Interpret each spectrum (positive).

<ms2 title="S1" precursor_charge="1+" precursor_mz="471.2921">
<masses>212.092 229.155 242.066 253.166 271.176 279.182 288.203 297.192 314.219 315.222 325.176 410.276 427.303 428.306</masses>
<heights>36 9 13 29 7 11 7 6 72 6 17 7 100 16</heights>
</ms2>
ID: Losses from the precursor: CO2 to 427.303. Observed at 2.8 min.

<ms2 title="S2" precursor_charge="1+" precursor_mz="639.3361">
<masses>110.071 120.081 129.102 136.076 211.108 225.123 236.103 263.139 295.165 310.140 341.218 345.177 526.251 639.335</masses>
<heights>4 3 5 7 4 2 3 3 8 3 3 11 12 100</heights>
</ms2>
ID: Small ions: 136.076 C8H10NO+, 110.071 C5H8N3+. Observed at 2.8 min.

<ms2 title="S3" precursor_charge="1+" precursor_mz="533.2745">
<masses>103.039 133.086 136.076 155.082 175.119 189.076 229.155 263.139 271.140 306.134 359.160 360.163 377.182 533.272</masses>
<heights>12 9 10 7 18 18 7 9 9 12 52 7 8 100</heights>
<ion>"C4H7O3+" "" "C8H10NO+" "C7H11N2O2+" "C6H15N4O2+" "C8H13O5+" "C11H21N2O3+" "C14H19N2O3+" "C11H19N4O4+" "C16H20NO5+" "C19H23N2O5+ loss of C6H14N4O2" "" "C18H25N4O5+ loss of C7H12N2O2" "C25H37N6O7+ (precursor)"</ion>
</ms2>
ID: Ion C25H37N6O7+, likely [M+H]+ of C25H36N6O7; structure open. Observed at 2.8 min.

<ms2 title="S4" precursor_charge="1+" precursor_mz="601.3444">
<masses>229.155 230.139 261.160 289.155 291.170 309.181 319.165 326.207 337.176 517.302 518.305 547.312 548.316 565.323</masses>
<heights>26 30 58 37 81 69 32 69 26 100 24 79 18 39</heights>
<ion>"C11H21N2O3+" "C11H20NO4+" "C15H21N2O2+" "C16H21N2O3+" "C16H23N2O3+" "C16H25N2O4+" "C17H23N2O4+" "C16H28N3O4+" "C17H25N2O5+" "" "" "C28H43N4O7+ loss of 3 H2O" "" "C28H45N4O8+ loss of 2 H2O"</ion>
</ms2>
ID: Ion C28H49N4O10+, likely [M+H]+ of C28H48N4O10; structure open. Observed at 2.8 min.

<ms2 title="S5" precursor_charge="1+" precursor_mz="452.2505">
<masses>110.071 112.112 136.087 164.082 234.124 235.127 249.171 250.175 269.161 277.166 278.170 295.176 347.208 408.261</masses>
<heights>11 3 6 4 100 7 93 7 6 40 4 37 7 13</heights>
<ion>"C5H8N3+" "" "C7H10N3+" "" "C12H16N3O2+" "" "C13H21N4O+" "" "C12H21N4O3+ loss of C9H13NO3" "" "" "C14H23N4O3+ loss of C7H11NO3" "C18H27N4O3+ loss of C3H7NO3" "C20H34N5O4+ loss of CO2"</ion>
</ms2>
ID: Ion formula probably C21H34N5O6+. Observed at 2.8 min.

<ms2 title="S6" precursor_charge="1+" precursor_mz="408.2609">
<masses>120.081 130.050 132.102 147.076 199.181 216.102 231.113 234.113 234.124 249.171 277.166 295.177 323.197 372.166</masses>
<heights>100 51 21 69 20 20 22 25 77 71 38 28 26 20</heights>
<ion>"" "C5H8NO3+" "C6H14NO2+" "C5H11N2O3+" "C11H23N2O+" "C13H14NO2+ loss of C7H20N4O2" "C13H15N2O2+ loss of C7H19N3O2" "C13H16NO3+ loss of C7H18N4O" "C12H16N3O2+ loss of C8H18N2O2" "C13H21N4O+ loss of C7H13NO3" "C14H21N4O2+ loss of C6H13NO2" "C14H23N4O3+ loss of C6H11NO" "C17H27N2O4+ loss of C3H7N3" ""</ion>
</ms2>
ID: Ion C20H34N5O4+, likely [M+H]+ of C20H33N5O4; structure open. A better scan would help confirm this. Observed at 2.9 min.

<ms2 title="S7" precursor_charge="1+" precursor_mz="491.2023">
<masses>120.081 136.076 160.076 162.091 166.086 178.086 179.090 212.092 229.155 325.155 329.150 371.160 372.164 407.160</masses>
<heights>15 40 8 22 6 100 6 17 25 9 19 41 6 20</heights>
<ion>"" "C8H10NO+" "C10H10NO+" "C10H12NO+" "C9H12NO2+" "C10H12NO2+" "" "C10H14NO4+" "C11H21N2O3+" "C19H21N2O3+ loss of C5H10O6" "C18H21N2O4+ loss of C6H10O5" "C20H23N2O5+ loss of C4H8O4" "" "C23H23N2O5+ loss of CH8O4"</ion>
</ms2>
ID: Ion C24H31N2O9+, likely [M+H]+ of C24H30N2O9; structure open. Observed at 2.9 min.

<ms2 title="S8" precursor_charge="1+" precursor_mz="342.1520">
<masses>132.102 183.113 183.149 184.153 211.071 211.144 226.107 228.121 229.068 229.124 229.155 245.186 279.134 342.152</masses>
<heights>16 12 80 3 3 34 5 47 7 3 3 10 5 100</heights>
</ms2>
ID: Ion formula C14H25NNaO7+; adduct and structure open. This ion alone may not settle the call. Observed at 2.9 min.

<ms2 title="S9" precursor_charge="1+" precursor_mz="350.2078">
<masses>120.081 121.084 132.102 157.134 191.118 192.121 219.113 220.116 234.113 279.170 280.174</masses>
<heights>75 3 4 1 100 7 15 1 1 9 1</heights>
<ion>"" "" "C6H14NO2+" "" "C11H15N2O+ loss of C7H13NO3" "" "C12H15N2O2+ loss of C6H13NO2" "" "" "C15H23N2O3+ loss of C3H5NO" ""</ion>
</ms2>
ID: [M+H]+ of C18H27N3O4; a weak lead is Ala-Phe-Leu, CC(C)CC(NC(=O)C(Cc1ccccc1)NC(=O)C(C)N)C(=O)O or something close to it. Observed at 2.9 min.
Chance of each structure for C18H27N3O4 [M+H]+: Ala-Phe-Leu, CC(C)CC(NC(=O)C(Cc1ccccc1)NC(=O)C(C)N)C(=O)O 0.11 | Ala-Phe-Ile, CCC(C)C(NC(=O)C(Cc1ccccc1)NC(=O)C(C)N)C(=O)O 0.06 | something else 0.83

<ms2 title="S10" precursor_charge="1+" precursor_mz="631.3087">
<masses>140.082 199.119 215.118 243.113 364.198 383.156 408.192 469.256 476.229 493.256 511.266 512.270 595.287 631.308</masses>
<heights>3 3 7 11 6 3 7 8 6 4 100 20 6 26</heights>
<ion>"" "" "C13H15N2O+" "C14H15N2O2+" "" "" "C23H26N3O4+" "C24H33N6O4+ loss of C6H10O5" "C25H34NO8+ loss of C5H9N5O" "" "" "" "C30H39N6O7+ loss of 2 H2O" "C30H43N6O9+ (precursor)"</ion>
</ms2>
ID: Ion formula probably C30H43N6O9+. Observed at 2.9 min.

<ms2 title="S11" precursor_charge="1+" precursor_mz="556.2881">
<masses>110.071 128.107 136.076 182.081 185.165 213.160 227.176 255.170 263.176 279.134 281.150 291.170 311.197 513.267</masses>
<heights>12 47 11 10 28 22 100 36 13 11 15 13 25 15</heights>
<ion>"C5H8N3+" "C7H14NO+" "C8H10NO+" "C9H12NO3+" "C10H21N2O+" "C11H21N2O2+" "C12H23N2O2+" "C13H23N2O3+" "C15H23N2O2+" "C14H19N2O4+" "C14H21N2O4+" "C16H23N2O3+" "C16H27N2O4+" "C24H39N3O9+•"</ion>
</ms2>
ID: Ion formula probably C26H42N3O10+. The call may need more than this one scan. Observed at 2.9 min.

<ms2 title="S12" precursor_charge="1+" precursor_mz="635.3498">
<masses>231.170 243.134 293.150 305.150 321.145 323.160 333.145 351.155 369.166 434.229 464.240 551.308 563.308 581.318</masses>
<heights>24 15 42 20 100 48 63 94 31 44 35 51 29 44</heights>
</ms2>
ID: Losses from the precursor: 3 H2O to 581.318. Observed at 2.9 min.

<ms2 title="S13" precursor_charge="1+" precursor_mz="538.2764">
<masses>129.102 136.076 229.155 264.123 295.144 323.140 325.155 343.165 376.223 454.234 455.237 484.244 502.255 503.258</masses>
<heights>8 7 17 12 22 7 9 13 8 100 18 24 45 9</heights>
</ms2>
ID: Losses from the precursor: 2 H2O to 502.255, 3 H2O to 484.244. Small ions: 136.076 C8H10NO+. Observed at 2.9 min.

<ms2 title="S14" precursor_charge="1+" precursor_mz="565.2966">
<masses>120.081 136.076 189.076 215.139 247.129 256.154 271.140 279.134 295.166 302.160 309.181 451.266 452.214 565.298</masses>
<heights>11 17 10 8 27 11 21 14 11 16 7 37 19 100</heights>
<ion>"" "C8H10NO+" "C8H13O5+" "C10H19N2O3+" "C10H19N2O5+" "C13H22NO4+" "C11H19N4O4+" "C14H19N2O4+" "C15H23N2O4+" "C14H24NO6+" "" "C21H35N6O5+ loss of C5H6O3" "C20H30N5O7+ loss of C6H11NO" "C26H41N6O8+ (precursor)"</ion>
</ms2>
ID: Ion C26H41N6O8+, likely [M+H]+ of C26H40N6O8; structure open. Observed at 2.9 min.

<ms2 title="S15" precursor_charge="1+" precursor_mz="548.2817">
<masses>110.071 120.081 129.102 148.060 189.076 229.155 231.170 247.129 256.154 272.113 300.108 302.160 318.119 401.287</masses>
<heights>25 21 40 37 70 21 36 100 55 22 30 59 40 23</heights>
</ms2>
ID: Ranked ion formulas (unconfirmed): C24H42N3O11+ 0.53. The first would be C24H41N3O11 as [M+H]+. Assuming C24H42N3O11+: peaks explained: 318.119 C13H20NO8+, 302.160 C14H24NO6+, 300.108 C13H18NO7+, 272.113 C12H18NO6+, 256.154 C13H22NO4+, 247.129 C10H19N2O5+, 231.170 C11H23N2O3+, 229.155 C11H21N2O3+, 189.076 C8H13O5+, 148.060 C5H10NO4+, 110.071 C5H8N3+. Observed at 2.9 min.

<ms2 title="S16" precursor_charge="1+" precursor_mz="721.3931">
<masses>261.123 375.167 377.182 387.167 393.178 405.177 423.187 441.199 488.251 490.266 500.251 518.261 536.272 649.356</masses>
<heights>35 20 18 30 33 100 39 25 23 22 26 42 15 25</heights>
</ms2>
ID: No annotation. Observed at 3.0 min.

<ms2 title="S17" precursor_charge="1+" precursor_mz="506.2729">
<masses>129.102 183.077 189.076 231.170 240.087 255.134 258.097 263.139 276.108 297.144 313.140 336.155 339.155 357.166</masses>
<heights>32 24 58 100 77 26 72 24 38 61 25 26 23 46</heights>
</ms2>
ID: No annotation. Observed at 3.0 min.

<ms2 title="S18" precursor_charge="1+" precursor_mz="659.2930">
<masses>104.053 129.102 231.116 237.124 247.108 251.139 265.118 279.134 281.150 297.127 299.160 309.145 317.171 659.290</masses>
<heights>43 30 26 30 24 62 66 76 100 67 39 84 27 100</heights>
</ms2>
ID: No annotation. Observed at 3.0 min.

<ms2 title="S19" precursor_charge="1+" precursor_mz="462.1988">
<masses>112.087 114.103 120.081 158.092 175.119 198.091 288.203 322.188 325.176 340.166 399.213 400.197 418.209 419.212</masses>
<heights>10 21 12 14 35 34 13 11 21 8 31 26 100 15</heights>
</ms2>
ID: Ranked ion formulas (unconfirmed): C21H28N5O7+ 0.39. Losses from the precursor: CO2 to 418.209. Small ions: 158.092 C6H12N3O2+, 114.103 C5H12N3+, 112.087 C5H10N3+. Observed at 3.0 min.

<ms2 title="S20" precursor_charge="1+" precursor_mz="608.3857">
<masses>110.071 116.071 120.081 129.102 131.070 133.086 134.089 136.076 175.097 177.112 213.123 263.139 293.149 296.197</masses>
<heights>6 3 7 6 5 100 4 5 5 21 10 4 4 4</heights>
<ion>"" "" "" "" "C6H11O3+" "C6H13O3+ (piece *CCOCCOCCO)" "" "" "C8H15O4+" "C8H17O4+ (piece *CCOCCOCCOCCO)" "" "" "" ""</ion>
</ms2>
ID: [M+NH4]+ of C26H54O14, probably HO-PEG13-OH, OCCOCCOCCOCCOCCOCCOCCOCCOCCOCCOCCOCCOCCO. Observed at 3.0 min.
Chance of each structure for C26H54O14 [M+NH4]+: HO-PEG13-OH, OCCOCCOCCOCCOCCOCCOCCOCCOCCOCCOCCOCCOCCO 0.86 | something else 0.14

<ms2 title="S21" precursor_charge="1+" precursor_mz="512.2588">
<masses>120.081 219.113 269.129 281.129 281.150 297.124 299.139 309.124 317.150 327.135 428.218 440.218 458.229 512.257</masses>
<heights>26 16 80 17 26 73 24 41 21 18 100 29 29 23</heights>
<ion>"" "C12H15N2O2+" "C16H17N2O2+" "C17H17N2O2+" "C14H21N2O4+" "" "" "" "C17H21N2O4+ loss of C7H17NO5" "" "C23H30N3O5+ loss of CH8O4" "C24H30N3O5+ loss of H8O4" "C24H32N3O6+ loss of 3 H2O" "C24H38N3O9+ (precursor)"</ion>
</ms2>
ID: Ion formula probably C24H38N3O9+. A better scan would help confirm this. Observed at 3.0 min.

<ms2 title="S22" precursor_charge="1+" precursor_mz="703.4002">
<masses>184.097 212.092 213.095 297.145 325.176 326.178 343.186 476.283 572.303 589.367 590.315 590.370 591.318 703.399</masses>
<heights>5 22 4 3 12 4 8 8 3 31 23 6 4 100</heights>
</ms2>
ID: Ranked ion formulas (unconfirmed): C38H59N2O8S+ 0.15. Observed at 3.0 min.

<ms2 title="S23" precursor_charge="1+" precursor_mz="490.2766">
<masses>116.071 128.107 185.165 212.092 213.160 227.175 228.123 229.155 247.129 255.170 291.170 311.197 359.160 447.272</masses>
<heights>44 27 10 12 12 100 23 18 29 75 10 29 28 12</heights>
<ion>"C5H10NO2+" "C7H14NO+" "C10H21N2O+" "C10H14NO4+" "C11H21N2O2+" "C12H23N2O2+" "C11H18NO4+" "C11H21N2O3+" "C10H19N2O5+" "C13H23N2O3+" "" "C16H27N2O4+ loss of C6H13NO5" "C19H23N2O5+ loss of C3H17NO4" "C21H39N2O8+ loss of HNCO"</ion>
</ms2>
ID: Ion formula probably C22H40N3O9+. This ion alone may not settle the call. Observed at 3.1 min.

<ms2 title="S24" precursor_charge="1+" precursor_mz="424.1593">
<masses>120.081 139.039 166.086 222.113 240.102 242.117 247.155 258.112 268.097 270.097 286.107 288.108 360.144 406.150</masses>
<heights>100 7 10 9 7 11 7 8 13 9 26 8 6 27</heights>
<ion>"" "C7H7O3+" "C9H12NO2+" "C12H16NO3+" "C15H14NO2+ loss of C5H12O7" "C15H16NO2+ loss of C5H10O7" "" "C15H16NO3+ loss of C5H10O6" "" "C12H16NO6+ loss of C8H10O3" "C16H16NO4+ loss of C4H10O5" "C12H18NO7+ loss of C8H8O2" "C19H22NO6+ loss of CH2O2 + H2O" "C20H24NO8+ loss of H2O"</ion>
</ms2>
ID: Ion C20H26NO9+, likely [M+H]+ of C20H25NO9; structure open. Class: Carboxylic acids and derivatives. Observed at 3.1 min.

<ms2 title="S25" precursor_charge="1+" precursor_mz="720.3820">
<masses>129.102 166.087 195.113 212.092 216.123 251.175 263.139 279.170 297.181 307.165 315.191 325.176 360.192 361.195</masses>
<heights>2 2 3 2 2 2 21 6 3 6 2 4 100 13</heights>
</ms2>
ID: Unassigned. Observed at 3.1 min.

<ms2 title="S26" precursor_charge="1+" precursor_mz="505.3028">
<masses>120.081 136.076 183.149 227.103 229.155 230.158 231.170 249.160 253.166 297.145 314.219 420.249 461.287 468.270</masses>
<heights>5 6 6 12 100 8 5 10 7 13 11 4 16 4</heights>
<ion>"" "C8H10NO+" "C10H19N2O+" "C10H15N2O4+" "C11H21N2O3+" "" "C11H23N2O3+" "C14H21N2O2+" "C12H21N4O2+" "C14H21N2O5+" "" "C22H34N3O5+ loss of C4H7NO" "C25H39N3O5+•" ""</ion>
</ms2>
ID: [M+H]+ of C26H40N4O6; a weak lead is Neuromedin N (1-4), CCC(C)C(N)C(=O)N1CCCC1C(=O)NC(Cc1ccc(O)cc1)C(=O)NC(C(=O)O)C(C)CC or something close to it. A better scan would help confirm this. Observed at 3.1 min.

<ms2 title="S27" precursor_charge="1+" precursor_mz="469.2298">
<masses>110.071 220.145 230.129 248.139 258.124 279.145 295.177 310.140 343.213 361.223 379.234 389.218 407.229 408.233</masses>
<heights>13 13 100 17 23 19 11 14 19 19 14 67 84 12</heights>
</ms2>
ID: Ranked ion formulas (unconfirmed): C21H33N4O8+ 0.64. The first would be C21H32N4O8 as [M+H]+. Assuming C21H33N4O8+: fragment formulas: 407.229 C20H31N4O5+, 379.234 C19H31N4O4+, 310.140 C14H20N3O5+, 295.177 C14H23N4O3+, 279.145 C13H19N4O3+, 258.124 C14H16N3O2+, 248.139 C13H18N3O2+, 230.129 C13H16N3O+, 220.145 C12H18N3O+, 110.071 C5H8N3+. Observed at 3.1 min.

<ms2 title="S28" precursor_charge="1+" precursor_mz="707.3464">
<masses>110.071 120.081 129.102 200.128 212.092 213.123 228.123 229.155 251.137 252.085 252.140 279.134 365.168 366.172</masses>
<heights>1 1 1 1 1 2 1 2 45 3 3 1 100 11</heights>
<ion>"" "" "" "" "" "" "" "" "C11H20N2NaO3+" "" "" "" "" ""</ion>
</ms2>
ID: Ion formula probably C32H52N4NaO12+. Observed at 3.1 min.

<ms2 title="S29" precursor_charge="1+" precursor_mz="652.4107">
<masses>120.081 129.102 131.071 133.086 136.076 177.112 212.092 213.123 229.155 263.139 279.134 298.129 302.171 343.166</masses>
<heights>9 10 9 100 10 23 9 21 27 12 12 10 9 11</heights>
<ion>"" "" "C6H11O3+" "C6H13O3+" "" "C8H17O4+" "C10H14NO4+" "" "" "" "" "C14H20NO6+" "" ""</ion>
</ms2>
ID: [M+NH4]+ of C28H58O15; probably HO-PEG14-OH, OCCOCCOCCOCCOCCOCCOCCOCCOCCOCCOCCOCCOCCOCCO or a near isomer. Observed at 3.1 min.
Chance of each structure for C28H58O15 [M+NH4]+: HO-PEG14-OH, OCCOCCOCCOCCOCCOCCOCCOCCOCCOCCOCCOCCOCCOCCO 0.34 | something else 0.66

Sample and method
Sample origin: Niastella sp. CF465
Acquired on: Q Exactive
Sample metadata: material: culture supernatant; extract: methanol-water (1:1); strain: Niastella sp. CF465; method: C18 reverse phase, positive mode, Q Exactive; medium: R2A
Project: Populus trees 153 microbial isolates
Tags: Populus tree, Plant-microbiome
Accession: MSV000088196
